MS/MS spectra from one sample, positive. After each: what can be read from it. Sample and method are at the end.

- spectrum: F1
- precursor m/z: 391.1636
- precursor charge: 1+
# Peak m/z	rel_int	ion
81.0701	0.037
83.0493	1.000	C5H7O+
85.0649	0.054	C5H9O+
87.0443	0.139	C4H7O2+
99.0440	0.118	C5H7O2+
101.0598	0.183	C5H9O2+
109.0651	0.038
120.9953	0.075	C3H5O3S+
125.0596	0.062	C7H9O2+
126.0551	0.038
127.0753	0.090	C7H11O2+
129.0910	0.041	C7H13O2+
139.0063	0.070	C3H7O4S+
141.0908	0.118	C8H13O2+
149.0235	0.363	C8H5O3+
154.0501	0.139
159.1016	0.037
167.0013	0.027
167.0341	0.038
181.0484	0.113
195.0643	0.038
196.0717	0.253
207.0324	0.179	C7H11O5S+ (loss of C7H20O5)
209.0481	0.040	C7H13O5S+ (loss of C7H18O5)
224.0667	0.698
242.0773	0.626
254.0775	0.082
257.0692	0.026
272.0874	0.143
327.1344	0.033
338.0918	0.035
338.1305	0.027
345.1413	0.040
347.1633	0.032
373.1004	0.031
373.1411	0.096
ID: Ion formula probably C14H31O10S+. Confidence 0.59. tR 2.5 min.

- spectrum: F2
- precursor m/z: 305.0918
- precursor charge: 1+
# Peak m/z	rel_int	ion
81.0701	0.057	C6H9+
83.0493	0.025
97.0050	1.000	CH6O3P+
99.0805	0.124	C6H11O+
109.0649	0.029
111.0206	0.909	C2H8O3P+ (loss of C7H15O4P)
129.0546	0.026
145.1016	0.027
165.0676	0.032
169.1008	0.020
177.0675	0.044	C7H14O3P+ (loss of C2H9O4P)
179.0830	0.027
189.0076	0.029
191.0832	0.067	C8H16O3P+ (loss of CH7O4P)
195.0781	0.608	C7H16O4P+ (loss of C2H7O3P)
209.0936	0.276	C8H18O4P+ (loss of CH5O3P)
215.1185	0.021
218.1017	0.099
241.0974	0.025
243.1137	0.021
244.0153	0.133
259.1064	0.037
260.1136	0.043
261.1237	0.064
261.1610	0.029
273.1224	0.058
287.0688	0.024
287.1026	0.115
287.1391	0.143
287.1707	0.021
288.1240	0.023
288.1602	0.041
305.0939	0.078	C9H23O7P2+ (precursor)
ID: Ion formula probably C9H23O7P2+. Likely class: Organic phosphonic acids and derivatives. Confidence 0.89. tR 2.5 min.

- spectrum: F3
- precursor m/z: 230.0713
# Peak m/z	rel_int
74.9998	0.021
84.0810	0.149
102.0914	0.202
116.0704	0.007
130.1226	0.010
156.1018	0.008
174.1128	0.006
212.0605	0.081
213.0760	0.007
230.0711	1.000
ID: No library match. Formula: undetermined. Losses from the precursor: H2O to 212.0605. Small ions: 102.0914 C5H12NO+. tR 2.6 min.

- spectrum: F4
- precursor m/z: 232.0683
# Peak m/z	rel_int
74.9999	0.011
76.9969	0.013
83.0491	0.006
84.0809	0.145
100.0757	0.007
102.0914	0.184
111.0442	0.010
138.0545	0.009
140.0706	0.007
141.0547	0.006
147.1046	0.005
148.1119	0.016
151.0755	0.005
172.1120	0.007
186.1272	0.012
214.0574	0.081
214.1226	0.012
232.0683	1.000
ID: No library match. Formula: undetermined. Losses from the precursor: H2O to 214.0574. Small ions: 111.0442 C6H7O2+, 84.0809 C5H10N+. Often a marker: 84.0809 (lysine or pipecolate immonium); isomers are possible. tR 2.6 min.

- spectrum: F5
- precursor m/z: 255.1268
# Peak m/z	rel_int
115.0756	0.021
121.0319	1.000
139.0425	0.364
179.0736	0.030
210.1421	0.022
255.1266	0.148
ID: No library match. Ranked ion formulas (unconfirmed): C10H23O5S+, score 0.30. tR 2.6 min.

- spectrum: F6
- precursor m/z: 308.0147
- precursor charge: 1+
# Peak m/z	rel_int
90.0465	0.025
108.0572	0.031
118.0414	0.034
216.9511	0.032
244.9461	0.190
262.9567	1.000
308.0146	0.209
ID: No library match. Ranked ion formulas (unconfirmed): C7H12NNaO9P+, score 0.63; C14H11ClNO3S+, score 0.29. Top candidate: [M+Na]+ of C7H12NO9P. Losses from the precursor: C2H7N to 262.9567. tR 2.6 min.

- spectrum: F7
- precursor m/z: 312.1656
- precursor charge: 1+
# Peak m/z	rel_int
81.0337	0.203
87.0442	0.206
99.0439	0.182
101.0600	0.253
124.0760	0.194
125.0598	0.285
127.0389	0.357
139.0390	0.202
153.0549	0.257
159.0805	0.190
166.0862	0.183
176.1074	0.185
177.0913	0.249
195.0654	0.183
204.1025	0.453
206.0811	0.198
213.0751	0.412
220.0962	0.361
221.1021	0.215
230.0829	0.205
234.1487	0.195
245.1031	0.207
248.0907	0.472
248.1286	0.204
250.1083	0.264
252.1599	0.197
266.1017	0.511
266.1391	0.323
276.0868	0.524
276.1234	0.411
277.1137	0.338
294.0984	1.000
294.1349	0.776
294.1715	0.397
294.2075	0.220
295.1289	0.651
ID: Ion formula probably C12H26NO8+. Another ion of the same compound would help confirm this. tR 2.6 min.

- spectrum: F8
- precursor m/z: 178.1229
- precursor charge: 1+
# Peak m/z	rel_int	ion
79.0544	0.013
91.0544	0.051	C7H7+ (loss of C4H9NO)
97.1011	0.011
105.0335	0.023	C7H5O+ (loss of C4H11N)
105.0700	0.129	C8H9+ (loss of C3H7NO)
119.0492	0.235	C8H7O+ (loss of C3H9N)
132.0805	0.014
133.0649	0.544	C9H9O+ (loss of C2H7N)
134.0963	0.015
135.0802	0.011
135.1043	0.013
137.0597	0.025
149.0711	0.012
150.0269	0.036
150.0915	0.083	C9H12NO+ (loss of C2H4)
151.0756	0.055
160.0761	0.038
160.1123	0.143	C11H14N+ (loss of H2O)
178.1225	1.000	C11H16NO+ (precursor)
ID: C11H16NO+; most likely C11H15NO as [M+H]+. No structure assigned. Confidence 0.77. tR 2.6 min.

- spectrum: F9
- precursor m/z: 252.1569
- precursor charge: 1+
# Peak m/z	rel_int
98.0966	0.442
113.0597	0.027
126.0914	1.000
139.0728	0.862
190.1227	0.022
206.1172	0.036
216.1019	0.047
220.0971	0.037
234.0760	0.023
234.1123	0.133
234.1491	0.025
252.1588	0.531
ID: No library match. Formula: undetermined. Small ions: 126.0914 C7H12NO+, 98.0966 C6H12N+. tR 2.6 min.

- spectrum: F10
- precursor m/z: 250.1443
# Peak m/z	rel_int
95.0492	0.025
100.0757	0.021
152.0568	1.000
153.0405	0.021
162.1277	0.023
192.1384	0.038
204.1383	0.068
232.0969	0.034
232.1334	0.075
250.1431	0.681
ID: Ion formula probably C14H20NO3+. tR 2.7 min.

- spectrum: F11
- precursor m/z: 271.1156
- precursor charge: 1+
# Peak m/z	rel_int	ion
83.0493	0.010	C5H7O+ (loss of C6H13NaO5)
93.0700	0.010	C7H9+ (loss of C4H11NaO6)
95.0493	0.009	C6H7O+ (loss of C5H13NaO5)
95.0856	0.012	C7H11+ (loss of C4H9NaO6)
97.0647	0.008	C6H9O+ (loss of C5H11NaO5)
105.0700	0.015	C8H9+ (loss of C3H11NaO6)
109.0650	0.010	C7H9O+ (loss of C4H11NaO5)
119.0855	0.010	C9H11+ (loss of C2H9NaO6)
123.0806	0.010	C8H11O+ (loss of C3H9NaO5)
124.0756	0.008
135.0804	0.008	C9H11O+ (loss of C2H9NaO5)
137.0598	0.008	C8H9O2+ (loss of C3H11NaO4)
137.0959	0.008	C9H13O+ (loss of C2H7NaO5)
147.0805	0.016	C10H11O+ (loss of CH9NaO5)
151.0754	0.010	C9H11O2+ (loss of C2H9NaO4)
155.0685	0.009	C6H12NaO3+ (loss of C5H8O3)
161.0964	0.011
165.0547	0.012	C9H9O3+ (loss of C2H11NaO3)
165.0911	0.010	C10H13O2+ (loss of CH7NaO4)
167.0705	0.009	C9H11O3+ (loss of C2H9NaO3)
177.1150	0.050
179.0701	0.023	C10H11O3+ (loss of CH9NaO3)
179.1066	0.008	C11H15O2+ (loss of H5NaO4)
189.0907	0.016
193.0493	0.009
193.0863	0.013	C11H13O3+ (loss of H7NaO3)
207.0651	0.020
207.1009	0.018
225.1264	0.009
226.1087	0.009
235.0602	0.009
235.0940	0.016
253.0688	0.012
253.1110	0.008
254.1020	0.016
271.1154	1.000	C11H20NaO6+ (precursor)
ID: Ion formula probably C11H20NaO6+. This spectrum alone may not be enough to confirm it. Confidence 0.51. tR 2.7 min.

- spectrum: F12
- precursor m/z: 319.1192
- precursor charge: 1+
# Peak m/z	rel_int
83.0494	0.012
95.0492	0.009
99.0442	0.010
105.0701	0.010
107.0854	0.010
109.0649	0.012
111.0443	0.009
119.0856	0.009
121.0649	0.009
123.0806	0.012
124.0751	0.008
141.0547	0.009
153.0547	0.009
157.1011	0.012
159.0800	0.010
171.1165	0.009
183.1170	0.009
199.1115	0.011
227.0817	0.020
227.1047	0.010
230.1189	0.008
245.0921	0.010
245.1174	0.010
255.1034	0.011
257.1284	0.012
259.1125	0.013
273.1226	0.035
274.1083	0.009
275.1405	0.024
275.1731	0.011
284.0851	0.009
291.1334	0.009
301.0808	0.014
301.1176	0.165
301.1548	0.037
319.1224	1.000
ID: Likely metal adduct ion. Confidence 0.55. tR 2.7 min.

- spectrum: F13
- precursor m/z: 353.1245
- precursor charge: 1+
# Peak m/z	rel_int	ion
124.0759	0.012
138.0910	0.013
139.0733	0.021	C6H12NaO2+
157.0838	0.071	C6H14NaO3+ (loss of C6H12O5S)
159.0810	0.012	C11H11O+ (loss of CH15NaO7S)
160.9883	0.053	C3H6NaO4S+ (loss of C9H20O4)
164.0705	0.018
173.0961	0.014	C12H13O+ (loss of H13NaO7S)
197.1143	0.018	C9H18NaO3+ (loss of C3H8O5S)
201.0908	0.015
203.1065	0.013
215.1069	0.013	C9H20NaO2S+ (loss of C3H6O6)
215.1259	0.039	C9H20NaO4+ (loss of C3H6O4S)
227.1071	0.013	C10H20NaO2S+ (loss of C2H6O6)
229.0867	0.015	C9H18NaO3S+ (loss of C3H8O5)
237.0409	0.038	C6H14NaO6S+ (loss of C6H12O2)
253.1434	0.019
255.1571	0.162	C12H24NaO4+ (loss of H2O4S)
261.1187	0.013
271.0972	0.016
275.0988	0.013
289.1137	0.030
290.1031	0.021
291.1325	0.014
293.1122	0.016
293.1496	0.012
295.0826	0.061	C9H20NaO7S+ (loss of C3H6O)
307.1268	0.032
317.1097	0.032
317.1468	0.015
318.0977	0.016
335.1225	0.131
335.1610	0.040
336.1102	0.025
336.1491	0.014
353.1251	1.000	C12H26NaO8S+ (precursor)
ID: Ion formula probably C12H26NaO8S+. Confidence 0.75. tR 2.8 min.

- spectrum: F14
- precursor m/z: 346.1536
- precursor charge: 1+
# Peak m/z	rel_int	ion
87.0806	0.029
97.0649	0.219	C6H9O+
113.0598	0.040	C6H9O2+
115.0755	1.000	C6H11O2+
120.9954	0.070	C3H5O3S+
139.0060	0.288	C3H7O4S+
146.0451	0.021
157.0168	0.031
195.0321	0.042
197.0478	0.091	C6H13O5S+ (loss of C6H15NO3)
293.1020	0.022
311.1141	0.060
329.1254	0.029
ID: Ion formula probably C12H28NO8S+. Another ion of the same compound would help confirm this. Confidence 0.77. tR 2.8 min.

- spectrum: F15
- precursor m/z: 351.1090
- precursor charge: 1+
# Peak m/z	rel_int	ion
83.0493	0.012
97.0649	0.039	C6H9O+
111.0441	0.010
115.0753	0.024	C6H11O2+
122.0713	0.010
124.0758	0.010
125.0598	0.010
137.0591	0.012
139.0737	0.010
155.0682	0.021	C6H12NaO3+ (loss of C6H12O5S)
160.9879	0.012
178.9985	0.015
195.0992	0.135	C9H16NaO3+ (loss of C3H8O5S)
201.0908	0.010
211.0942	0.013
213.1097	0.137	C9H18NaO4+ (loss of C3H6O4S)
216.1021	0.010
217.0859	0.011
227.1064	0.011
253.1413	0.369	C12H22NaO4+ (loss of H2O4S)
261.1234	0.010
269.1381	0.010
287.0972	0.012
287.1317	0.014
289.1172	0.011
289.1533	0.010
291.1329	0.010
305.1120	0.033
305.1461	0.013
315.0930	0.011
315.1305	0.019
319.1295	0.010
333.1063	0.052
333.1454	0.071
334.1332	0.019
351.1091	1.000	C12H24NaO8S+ (precursor)
ID: Ion formula probably C12H24NaO8S+. Confidence 0.78. tR 2.8 min.

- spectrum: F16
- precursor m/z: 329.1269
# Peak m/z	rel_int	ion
75.0443	0.147	C3H7O2+
79.0545	0.032
87.0808	0.043	C5H11O+
95.0491	0.022
97.0649	0.315	C6H9O+
98.9842	0.028
107.0856	0.022
113.0598	0.052	C6H9O2+
115.0754	1.000	C6H11O2+
120.9955	0.113	C3H5O3S+
133.0862	0.079	C6H13O3+ (loss of C6H12O5S)
133.1015	0.023
134.0894	0.045
139.0060	0.387	C3H7O4S+ (loss of C9H18O4)
157.0167	0.039
159.0804	0.027
174.1203	0.025
177.0912	0.027
191.0703	0.028
191.1277	0.022
192.1314	0.032
195.0323	0.026
195.0677	0.031
197.0481	0.067	C6H13O5S+ (loss of C6H12O3)
201.0910	0.033
205.0856	0.023
219.1019	0.027
247.0966	0.038
265.1096	0.027
266.1031	0.029
283.1751	0.035
284.1791	0.186
293.1056	0.034
294.0999	0.040
311.1163	0.033
312.1105	0.056
ID: Ion formula probably C12H25O8S+. Another ion of the same compound would help confirm this. Confidence 0.77. tR 2.8 min.

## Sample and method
Source given for the study: environmental samples
Instrument: Q Exactive
Preparation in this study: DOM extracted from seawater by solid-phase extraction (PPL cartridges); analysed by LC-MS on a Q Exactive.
This injection: material: coral reef seawater dissolved organic matter; setting: coral reef; extract: solid-phase extraction (PPL); method: Q Exactive LC-MS
Study: DOM - Curacao Coral Reef
Keywords: DOM, Coral Reef, Curacao, non-targted Metabolomics
MassIVE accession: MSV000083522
